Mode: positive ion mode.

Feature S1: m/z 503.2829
503.2823 100 C23H44NaO10+ (precursor)
457.2760 30 C22H42NaO8+
174.1282 10
458.2796 6
399.2312 4
111.1423 3
-> Best ion formula, uncertain: C23H44NaO10+. This ion alone may not settle the call. Estimated probability 0.78. Elutes at 9.7 min.

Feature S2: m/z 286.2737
286.2757 100 C17H36NO2+ (precursor)
118.0863 20 C5H12NO2+
82.9452 7
268.9777 5
174.1310 3
-> Likely formula C17H35NO2 ([M+H]+, ion C17H36NO2+). Estimated probability 0.76. Elutes at 9.8 min.
Candidates, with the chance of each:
- DDAIP, CCCCCCCCCCCCOC(=O)C(C)N(C)C as [M+H]+: 0.16
- (2-dodecoxy-2-oxoethyl)-trimethylazanium, CCCCCCCCCCCCOC(=O)C[N+](C)(C)C as [M]+: 0.05
- other: 0.79

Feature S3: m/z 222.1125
222.1123 100 C12H16NO3+ (precursor)
149.0233 79 C8H5O3+
178.1228 50 C11H16NO+
119.0492 42 C8H7O+
163.0390 34 C9H7O3+
177.0542 10 C10H9O3+
135.0439 9 C8H7O2+
91.0543 9 C7H7+
163.0752 8 C10H11O2+
199.9970 7
176.9802 6
140.9615 6
164.0805 6
112.9669 6
-> Best ion formula, uncertain: C12H16NO3+. Estimated probability 0.69. Elutes at 9.7 min.

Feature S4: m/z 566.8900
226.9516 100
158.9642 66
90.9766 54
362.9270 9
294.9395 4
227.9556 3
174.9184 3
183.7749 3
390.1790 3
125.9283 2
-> Reads as inorganic or metal-containing ion. Estimated probability 0.80. Elutes at 9.8 min.

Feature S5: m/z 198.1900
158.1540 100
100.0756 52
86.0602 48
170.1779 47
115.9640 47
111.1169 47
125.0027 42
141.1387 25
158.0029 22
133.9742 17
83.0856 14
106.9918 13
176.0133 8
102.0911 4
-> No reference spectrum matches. No formula scored well. Elutes at 9.7 min.

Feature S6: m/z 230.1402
230.1403 100 C11H20NO4+ (precursor)
129.0545 31 C6H9O3+
147.0651 29 C6H11O4+
111.0439 18 C6H7O2+
101.0599 16 C5H9O2+
148.0866 15
189.1135 11 C9H17O4+
171.1015 10 C9H15O3+
149.0709 10
190.0973 6
107.0607 3
124.0869 2
149.0814 2 C6H13O4+
83.0858 2 C6H11+
-> Best ion formula, uncertain: C11H20NO4+. Estimated probability 0.75. Elutes at 9.8 min.

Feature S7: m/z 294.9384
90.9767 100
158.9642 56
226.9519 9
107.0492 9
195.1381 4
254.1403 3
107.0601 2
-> Reads as inorganic or metal-containing ion. Estimated probability 0.80. Elutes at 9.8 min.

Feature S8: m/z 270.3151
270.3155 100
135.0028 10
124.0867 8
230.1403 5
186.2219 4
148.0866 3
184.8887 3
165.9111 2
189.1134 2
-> The ion is C18H40N+. This scan alone may not settle the call. Elutes at 9.7 min.

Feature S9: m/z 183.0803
105.0335 100 C7H5O+
183.0802 24 C13H11O+ (precursor)
113.9639 18
118.9674 16
106.0370 12
141.9833 12
131.9742 6
113.1073 6
95.0492 5 C6H7O+
141.9587 2
-> Likely formula C13H10O ([M+H]+, ion C13H11O+). Likely class: Benzene and substituted derivatives. This scan alone may not settle the call. Estimated probability 0.90. Elutes at 9.8 min.
Candidates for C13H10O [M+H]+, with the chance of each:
- Benzophenone, O=C(c1ccccc1)c1ccccc1: 0.35
- other: 0.65

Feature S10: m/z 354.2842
103.0753 100 C5H11O2+
90.9768 19
82.9449 15
231.1434 13
104.0788 11
308.8989 6
87.0441 6 C4H7O2+
101.0961 4 C6H13O+
171.0157 3
163.1317 3
219.9696 3
83.9172 3
-> Likely formula C17H36O6 ([M+NH4]+, ion C17H40NO6+). Likely class: Organooxygen compounds. Estimated probability 0.82. Elutes at 9.8 min.
Candidates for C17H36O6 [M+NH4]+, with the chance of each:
- CCCCCCOCCOCCOCCOCCOCCOC: 0.15
- other: 0.85

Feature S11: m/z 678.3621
135.0803 100 C9H11O+
209.1174 65 C12H17O3+
493.2587 44 C30H37O6+
494.2616 9
325.1780 9 C21H25O3+
210.1210 9
562.5914 7
415.3531 6
591.9651 6
150.8737 5
75.8992 4
99.0487 4
112.9724 4
-> [M+NH4]+ of C39H48O9; best candidate, uncertain: CC(C)(c1ccc(OCC(O)CO)cc1)c1ccc(OCC(O)COc2ccc(C(C)(C)c3ccc(OCC(O)CO)cc3)cc2)cc1. Estimated probability 0.54. Elutes at 9.7 min.
Candidates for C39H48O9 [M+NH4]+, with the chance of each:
- CC(C)(c1ccc(OCC(O)CO)cc1)c1ccc(OCC(O)COc2ccc(C(C)(C)c3ccc(OCC(O)CO)cc3)cc2)cc1: 0.54
- COC(O)COc1ccc(C(C)(C)c2ccc(OCC(O)COc3ccc(C(C)(C)c4ccc(OCC(O)OC)cc4)cc3)cc2)cc1: 0.09
- other: 0.37

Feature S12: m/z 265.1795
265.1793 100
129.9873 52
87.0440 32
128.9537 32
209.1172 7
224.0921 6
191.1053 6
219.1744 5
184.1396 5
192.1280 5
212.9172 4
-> The ion is C16H25O3+. This scan alone may not settle the call. Elutes at 9.7 min.

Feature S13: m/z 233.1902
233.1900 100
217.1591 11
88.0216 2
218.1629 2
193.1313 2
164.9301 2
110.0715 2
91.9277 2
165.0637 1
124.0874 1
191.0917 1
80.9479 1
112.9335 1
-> Likely formula C16H24O ([M+H]+, ion C16H25O+). Elutes at 9.9 min.

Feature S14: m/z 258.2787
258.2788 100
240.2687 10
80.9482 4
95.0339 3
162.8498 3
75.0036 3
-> Likely formula C16H35NO ([M+H]+, ion C16H36NO+). Elutes at 10.0 min.

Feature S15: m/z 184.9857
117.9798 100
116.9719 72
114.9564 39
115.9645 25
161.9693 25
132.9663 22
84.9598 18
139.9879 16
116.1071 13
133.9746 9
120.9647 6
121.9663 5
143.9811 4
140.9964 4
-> Reads as inorganic or metal-containing ion. Estimated probability 0.80. Elutes at 9.9 min.

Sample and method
Acquired on: Q Exactive
Study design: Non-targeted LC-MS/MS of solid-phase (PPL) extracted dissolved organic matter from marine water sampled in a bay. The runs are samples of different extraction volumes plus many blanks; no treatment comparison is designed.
Run type: blank
Method: positive mode
Project: Marine DOM Hawaii K-Bay Survey
Accession: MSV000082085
